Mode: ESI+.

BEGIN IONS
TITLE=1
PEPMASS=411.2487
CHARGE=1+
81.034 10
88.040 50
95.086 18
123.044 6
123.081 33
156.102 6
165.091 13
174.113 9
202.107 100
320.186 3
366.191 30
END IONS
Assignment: Neutral losses: C2H7N to 366.191. Candidate ion formulas, none certain: C21H35N2O6+ (100% of fragment height). Under C21H35N2O6+: peaks explained: 366.191 C19H28NO6+, 202.107 C9H16NO4+, 174.113 C8H16NO3+, 165.091 C10H13O2+, 156.102 C8H14NO2+, 123.081 C8H11O+, 123.044 C7H7O2+, 95.086 C7H11+, 88.040 C3H6NO2+, 81.034 C5H5O+. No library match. tR 14.5 min.

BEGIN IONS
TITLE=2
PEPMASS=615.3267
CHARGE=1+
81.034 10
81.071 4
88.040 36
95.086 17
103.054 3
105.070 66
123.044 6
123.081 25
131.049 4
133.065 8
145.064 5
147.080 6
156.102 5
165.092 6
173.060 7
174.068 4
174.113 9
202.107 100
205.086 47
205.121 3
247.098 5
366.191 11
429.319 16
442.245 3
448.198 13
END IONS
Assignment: By mass alone: 174.113 C8H16NO3+, 165.092 C10H13O2+, 123.081 C8H11O+, 123.044 C7H7O2+, 105.070 C8H9+, 95.086 C7H11+, 88.040 C3H6NO2+, 81.034 C5H5O+. Candidate ion formulas, none certain: C33H47N2O9+ (89% of fragment height). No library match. tR 14.5 min.

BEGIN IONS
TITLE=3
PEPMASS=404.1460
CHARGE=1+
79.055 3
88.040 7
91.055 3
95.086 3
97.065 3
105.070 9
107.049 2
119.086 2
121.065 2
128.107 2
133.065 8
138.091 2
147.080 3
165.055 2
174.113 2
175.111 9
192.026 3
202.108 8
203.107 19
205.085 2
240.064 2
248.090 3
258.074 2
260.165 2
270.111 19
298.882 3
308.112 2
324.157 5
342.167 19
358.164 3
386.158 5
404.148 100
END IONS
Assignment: By mass alone: 174.113 C8H16NO3+, 138.091 C8H12NO+, 121.065 C8H9O+, 119.086 C9H11+, 107.049 C7H7O+, 105.070 C8H9+, 97.065 C6H9O+, 95.086 C7H11+, 91.055 C7H7+, 88.040 C3H6NO2+. No formula scored well. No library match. tR 14.4 min.

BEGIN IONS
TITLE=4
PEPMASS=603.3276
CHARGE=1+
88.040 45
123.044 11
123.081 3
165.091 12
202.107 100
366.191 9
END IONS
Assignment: By mass alone: 123.044 C7H7O2+, 88.040 C3H6NO2+. Candidate ion formulas, none certain: C32H47N2O9+ (100% of fragment height). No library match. tR 14.6 min.

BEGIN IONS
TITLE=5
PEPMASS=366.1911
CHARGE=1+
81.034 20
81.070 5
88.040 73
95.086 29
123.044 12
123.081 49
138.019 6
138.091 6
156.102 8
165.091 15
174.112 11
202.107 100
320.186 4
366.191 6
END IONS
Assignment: [M+H]+ of C19H27NO6; best candidate, uncertain: Harzianic acid, CCCC=CC=CC(O)=C1C(=O)C(CC(O)(C(=O)O)C(C)C)N(C)C1=O. tR 14.6 min.
Possible structures for C19H27NO6 [M+H]+ (probability): Harzianic acid, CCCC=CC=CC(O)=C1C(=O)C(CC(O)(C(=O)O)C(C)C)N(C)C1=O 0.54; none of these 0.46
Peak assignments: 366.191 precursor; 202.107 C9H16NO4+ loss of C10H12O2; 174.112 C8H16NO3+ loss of C11H12O3; 165.091 C10H13O2+; 156.102 C8H14NO2+; 138.091 C8H12NO+; 138.019 C6H4NO3+; 123.081 C8H11O+; 123.044 C7H7O2+; 95.086 C7H11+; 88.040 C3H6NO2+; 81.070 C6H9+; 81.034 C5H5O+

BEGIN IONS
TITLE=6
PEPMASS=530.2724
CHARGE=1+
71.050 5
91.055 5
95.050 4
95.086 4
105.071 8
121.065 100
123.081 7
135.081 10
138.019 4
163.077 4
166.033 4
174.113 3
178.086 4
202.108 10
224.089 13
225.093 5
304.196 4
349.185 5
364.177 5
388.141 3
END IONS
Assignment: By mass alone: 135.081 C9H11O+, 123.081 C8H11O+, 121.065 C8H9O+, 105.071 C8H9+. No formula scored well. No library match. tR 14.4 min.

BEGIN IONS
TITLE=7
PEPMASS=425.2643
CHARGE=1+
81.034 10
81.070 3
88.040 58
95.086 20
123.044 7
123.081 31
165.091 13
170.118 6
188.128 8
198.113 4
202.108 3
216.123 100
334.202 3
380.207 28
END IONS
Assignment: Neutral losses: C2H7N to 380.207. Candidate ion formulas, none certain: C22H37N2O6+ (100% of fragment height). Under C22H37N2O6+: assigned ions: 380.207 C20H30NO6+, 216.123 C10H18NO4+, 188.128 C9H18NO3+, 170.118 C9H16NO2+, 165.091 C10H13O2+, 123.081 C8H11O+, 123.044 C7H7O2+, 95.086 C7H11+, 88.040 C3H6NO2+, 81.034 C5H5O+. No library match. tR 14.4 min.

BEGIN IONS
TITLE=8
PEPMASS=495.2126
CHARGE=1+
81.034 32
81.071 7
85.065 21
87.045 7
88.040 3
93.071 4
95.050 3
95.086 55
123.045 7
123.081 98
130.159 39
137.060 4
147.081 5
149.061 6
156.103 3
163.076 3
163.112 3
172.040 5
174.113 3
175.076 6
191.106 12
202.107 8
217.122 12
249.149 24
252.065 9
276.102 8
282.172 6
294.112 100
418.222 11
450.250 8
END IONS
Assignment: Ion formula probably C27H31N2O7+. tR 14.6 min.
Peak assignments: 294.112 C18H16NO3+; 276.102 C18H14NO2+; 252.065 C15H10NO3+; 249.149 C15H21O3+; 217.122 C14H17O2+; 202.107 C9H16NO4+; 191.106 C12H15O2+; 175.076 C11H11O2+; 172.040 C10H6NO2+; 149.061 C9H9O2+; 147.081 C10H11O+; 130.159 C8H20N+; 123.081 C8H11O+; 123.045 C7H7O2+; 95.086 C7H11+; 93.071 C7H9+; 87.045 C4H7O2+; 85.065 C5H9O+; 81.071 C6H9+; 81.034 C5H5O+

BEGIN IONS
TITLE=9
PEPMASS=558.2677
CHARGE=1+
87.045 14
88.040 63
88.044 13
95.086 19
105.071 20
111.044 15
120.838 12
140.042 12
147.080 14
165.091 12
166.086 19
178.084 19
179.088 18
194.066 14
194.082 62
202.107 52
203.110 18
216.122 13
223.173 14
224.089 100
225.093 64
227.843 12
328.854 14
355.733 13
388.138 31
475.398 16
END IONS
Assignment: By mass alone: 111.044 C6H7O2+, 105.071 C8H9+, 95.086 C7H11+, 88.040 C3H6NO2+, 87.045 C4H7O2+. No formula scored well. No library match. tR 14.6 min.

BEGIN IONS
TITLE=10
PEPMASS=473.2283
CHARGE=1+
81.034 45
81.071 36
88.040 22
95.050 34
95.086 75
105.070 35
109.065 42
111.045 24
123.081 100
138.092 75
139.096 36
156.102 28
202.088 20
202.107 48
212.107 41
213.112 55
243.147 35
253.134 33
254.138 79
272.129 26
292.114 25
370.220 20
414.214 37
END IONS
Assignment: Ion formula probably C25H33N2O7+. tR 14.5 min.
Peak assignments: 414.214 C23H30N2O5+•; 272.129 C16H18NO3+; 253.134 C16H17N2O+; 213.112 C11H17O4+; 212.107 C14H14NO+; 202.107 C9H16NO4+; 156.102 C8H14NO2+; 138.092 C8H12NO+; 123.081 C8H11O+; 111.045 C6H7O2+; 109.065 C7H9O+; 105.070 C8H9+; 95.086 C7H11+; 95.050 C6H7O+; 88.040 C3H6NO2+; 81.071 C6H9+; 81.034 C5H5O+

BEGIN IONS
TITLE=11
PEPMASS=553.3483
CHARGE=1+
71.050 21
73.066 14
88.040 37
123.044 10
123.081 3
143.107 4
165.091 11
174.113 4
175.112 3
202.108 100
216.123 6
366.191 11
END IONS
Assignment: By mass alone: 123.044 C7H7O2+, 88.040 C3H6NO2+. Candidate ion formulas, none certain: C29H49N2O8+ (80% of fragment height). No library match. tR 14.6 min.

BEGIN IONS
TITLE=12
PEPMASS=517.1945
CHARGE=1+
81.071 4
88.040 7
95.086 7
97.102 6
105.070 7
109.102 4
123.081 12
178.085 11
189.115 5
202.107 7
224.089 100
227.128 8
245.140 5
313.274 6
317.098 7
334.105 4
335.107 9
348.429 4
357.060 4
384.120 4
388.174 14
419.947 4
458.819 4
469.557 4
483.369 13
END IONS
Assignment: By mass alone: 123.081 C8H11O+, 105.070 C8H9+, 97.102 C7H13+, 95.086 C7H11+. Candidate ion formulas, none certain: C27H30N2NaO7+ (75% of fragment height). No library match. tR 14.6 min.

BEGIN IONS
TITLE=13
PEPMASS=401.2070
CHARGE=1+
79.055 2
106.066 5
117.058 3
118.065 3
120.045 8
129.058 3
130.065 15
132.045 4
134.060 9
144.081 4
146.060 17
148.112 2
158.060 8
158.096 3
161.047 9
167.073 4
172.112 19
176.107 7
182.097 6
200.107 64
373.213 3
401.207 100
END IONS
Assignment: Candidate ion formulas, none certain: C22H29N2O5+ (100% of fragment height). The first would be C22H28N2O5 as [M+H]+. Under C22H29N2O5+: assigned ions: 200.107 C13H14NO+, 182.097 C13H12N+, 176.107 C11H14NO+, 172.112 C12H14N+, 158.096 C11H12N+, 158.060 C10H8NO+, 146.060 C9H8NO+, 144.081 C10H10N+, 134.060 C8H8NO+, 132.045 C8H6NO+, 130.065 C9H8N+, 120.045 C7H6NO+, 118.065 C8H8N+, 106.066 C7H8N+. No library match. tR 14.5 min.

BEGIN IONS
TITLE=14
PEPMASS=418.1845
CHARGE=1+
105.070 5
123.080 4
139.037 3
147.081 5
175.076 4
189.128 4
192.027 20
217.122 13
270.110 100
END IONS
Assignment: C20H29NNaO7+; most likely C20H29NO7 as [M+Na]+. No structure assigned. tR 14.5 min.
Peak assignments: 270.110 C14H17NNaO3+ loss of C6H12O4; 217.122 C14H17O2+; 192.027 C7H7NNaO4+; 175.076 C11H11O2+; 147.081 C10H11O+; 105.070 C8H9+

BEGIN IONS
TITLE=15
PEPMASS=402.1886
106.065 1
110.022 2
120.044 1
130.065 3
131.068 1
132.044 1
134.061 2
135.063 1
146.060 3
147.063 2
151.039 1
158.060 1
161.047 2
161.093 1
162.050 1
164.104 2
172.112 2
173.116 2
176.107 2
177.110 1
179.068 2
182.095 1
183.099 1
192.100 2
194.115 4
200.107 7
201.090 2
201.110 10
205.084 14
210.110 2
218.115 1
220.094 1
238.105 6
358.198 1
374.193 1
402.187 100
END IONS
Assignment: C20H29NNaO6+; most likely C20H29NO6 as [M+Na]+. No structure assigned. Another ion of the same compound would help confirm this. tR 14.5 min.
Peak assignments: 402.187 precursor; 238.105 C10H17NNaO4+ loss of C10H12O2; 218.115 C11H17NNaO2+ loss of C9H12O4; 210.110 C9H17NNaO3+ loss of C11H12O3; 205.084 C10H14NaO3+ loss of C10H15NO3; 201.110 C8H18NaO4+; 200.107 C13H14NO+; 194.115 C9H17NNaO2+; 192.100 C9H15NNaO2+; 183.099 C8H16NaO3+; 182.095 C11H13NNa+; 179.068 C8H12NaO3+; 176.107 C11H14NO+; 172.112 C12H14N+; 164.104 C8H15NNaO+; 161.093 C9H14NaO+; 161.047 C9H7NO2+•; 158.060 C10H8NO+; 151.039 C8H7O3+; 146.060 C9H8NO+; 134.061 C8H8NO+; 132.044 C8H6NO+; 130.065 C9H8N+; 120.044 C7H6NO+; 110.022 C3H5NNaO2+; 106.065 C7H8N+

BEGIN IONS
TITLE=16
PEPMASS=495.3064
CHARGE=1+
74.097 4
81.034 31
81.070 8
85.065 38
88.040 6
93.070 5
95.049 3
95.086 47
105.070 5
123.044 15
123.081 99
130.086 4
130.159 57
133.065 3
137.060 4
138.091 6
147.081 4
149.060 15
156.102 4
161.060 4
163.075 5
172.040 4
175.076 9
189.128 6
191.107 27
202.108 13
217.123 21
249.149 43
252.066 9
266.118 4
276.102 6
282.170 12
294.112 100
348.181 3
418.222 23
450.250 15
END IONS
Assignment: Neutral losses: C2H7N to 450.250. By mass alone: 138.091 C8H12NO+, 130.159 C8H20N+, 123.081 C8H11O+, 123.044 C7H7O2+, 95.086 C7H11+, 93.070 C7H9+, 88.040 C3H6NO2+, 85.065 C5H9O+, 81.070 C6H9+, 81.034 C5H5O+. Candidate ion formulas, none certain: C26H43N2O7+ (87% of fragment height). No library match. tR 14.7 min.

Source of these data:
Source given for the study: Streptomyces
Acquired on: Q Exactive
Study design: Streptomyces species, including clavulanic acid producers, were grown on solid media and extracted with methanol (M) or PBS. Extracts were compared by untargeted LC-MS/MS to link metabolites to biosynthetic gene clusters. Runs include overexpression and knockout strains versus wild type, several media, environmental samples, media controls and blanks.
Sample metadata: extract: methanol; genotype: wild type
Study: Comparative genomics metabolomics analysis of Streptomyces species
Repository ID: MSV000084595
